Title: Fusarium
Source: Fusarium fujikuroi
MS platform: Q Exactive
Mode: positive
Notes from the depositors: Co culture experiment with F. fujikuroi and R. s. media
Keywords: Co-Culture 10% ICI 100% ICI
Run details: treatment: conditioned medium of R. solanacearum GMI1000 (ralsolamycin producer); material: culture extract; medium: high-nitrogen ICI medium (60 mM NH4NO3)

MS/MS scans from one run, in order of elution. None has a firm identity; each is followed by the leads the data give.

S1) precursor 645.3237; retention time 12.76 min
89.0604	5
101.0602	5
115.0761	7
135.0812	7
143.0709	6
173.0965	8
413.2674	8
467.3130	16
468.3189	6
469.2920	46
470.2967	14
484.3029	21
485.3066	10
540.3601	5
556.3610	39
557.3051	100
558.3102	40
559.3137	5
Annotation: Neutral losses: C6H8O6 to 469.2920. By mass alone: 135.0812 C9H11O+, 115.0761 C6H11O2+, 89.0604 C4H9O2+. No formula scored well. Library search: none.

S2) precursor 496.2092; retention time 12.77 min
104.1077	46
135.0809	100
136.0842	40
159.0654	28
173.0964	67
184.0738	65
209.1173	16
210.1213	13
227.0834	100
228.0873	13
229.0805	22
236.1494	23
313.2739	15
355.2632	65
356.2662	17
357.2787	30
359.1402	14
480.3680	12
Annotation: By mass alone: 135.0809 C9H11O+, 104.1077 C5H14NO+. No formula scored well. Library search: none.

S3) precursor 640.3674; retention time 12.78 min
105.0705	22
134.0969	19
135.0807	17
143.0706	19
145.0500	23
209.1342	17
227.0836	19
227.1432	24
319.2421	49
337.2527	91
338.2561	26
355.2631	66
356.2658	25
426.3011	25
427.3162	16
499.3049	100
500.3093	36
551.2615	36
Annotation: By mass alone: 135.0807 C9H11O+, 134.0969 C9H12N+, 105.0705 C8H9+. No formula scored well. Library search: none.

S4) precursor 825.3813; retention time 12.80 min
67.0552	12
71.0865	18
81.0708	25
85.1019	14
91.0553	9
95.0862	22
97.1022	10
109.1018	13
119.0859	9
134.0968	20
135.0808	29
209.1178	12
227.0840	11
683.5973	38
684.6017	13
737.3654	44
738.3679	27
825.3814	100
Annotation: By mass alone: 135.0808 C9H11O+, 134.0968 C9H12N+, 119.0859 C9H11+, 109.1018 C8H13+, 97.1022 C7H13+, 95.0862 C7H11+, 85.1019 C6H13+, 81.0708 C6H9+, 67.0552 C5H7+. No formula scored well. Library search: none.

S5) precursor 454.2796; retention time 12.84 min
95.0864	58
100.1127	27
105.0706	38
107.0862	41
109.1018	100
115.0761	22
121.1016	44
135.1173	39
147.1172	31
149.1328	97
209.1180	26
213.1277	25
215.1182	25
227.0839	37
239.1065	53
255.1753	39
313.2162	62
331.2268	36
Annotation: Ion formula probably C24H40NO7+. Confidence 0.84.
Peak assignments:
  95.0864: C7H11+
  105.0706: C8H9+
  107.0862: C8H11+
  109.1018: C8H13+
  115.0761: C6H11O2+
  121.1016: C9H13+
  135.1173: C10H15+
  147.1172: C11H15+
  149.1328: C11H17+
  209.1180: C12H17O3+
  213.1277: C15H17O+
  239.1065: C16H15O2+
  313.2162: C21H29O2+
  331.2268: C21H31O3+

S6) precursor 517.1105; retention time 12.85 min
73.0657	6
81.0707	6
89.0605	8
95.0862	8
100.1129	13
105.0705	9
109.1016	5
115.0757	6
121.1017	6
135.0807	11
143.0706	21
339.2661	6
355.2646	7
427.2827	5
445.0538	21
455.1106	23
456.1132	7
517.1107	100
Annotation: By mass alone: 135.0807 C9H11O+, 121.1017 C9H13+, 115.0757 C6H11O2+, 109.1016 C8H13+, 105.0705 C8H9+, 100.1129 C6H14N+, 95.0862 C7H11+, 89.0605 C4H9O2+, 81.0707 C6H9+, 73.0657 C4H9O+. No formula scored well. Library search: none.

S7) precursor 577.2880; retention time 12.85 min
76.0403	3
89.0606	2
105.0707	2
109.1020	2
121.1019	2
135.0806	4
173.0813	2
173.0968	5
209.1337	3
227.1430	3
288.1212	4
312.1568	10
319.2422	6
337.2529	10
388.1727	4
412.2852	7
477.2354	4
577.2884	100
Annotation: By mass alone: 135.0806 C9H11O+, 121.1019 C9H13+, 109.1020 C8H13+, 105.0707 C8H9+, 89.0606 C4H9O2+. No formula scored well. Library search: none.

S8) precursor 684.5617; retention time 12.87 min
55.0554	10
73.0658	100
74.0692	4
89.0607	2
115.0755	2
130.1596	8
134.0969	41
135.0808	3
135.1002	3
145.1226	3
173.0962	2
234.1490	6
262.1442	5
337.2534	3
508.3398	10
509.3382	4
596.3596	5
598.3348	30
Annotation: Ion formula probably C36H78NO10+. Confidence 0.65.
Peak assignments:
  55.0554: C4H7+
  73.0658: C4H9O+
  234.1490: C14H20NO2+
  262.1442: C15H20NO3+
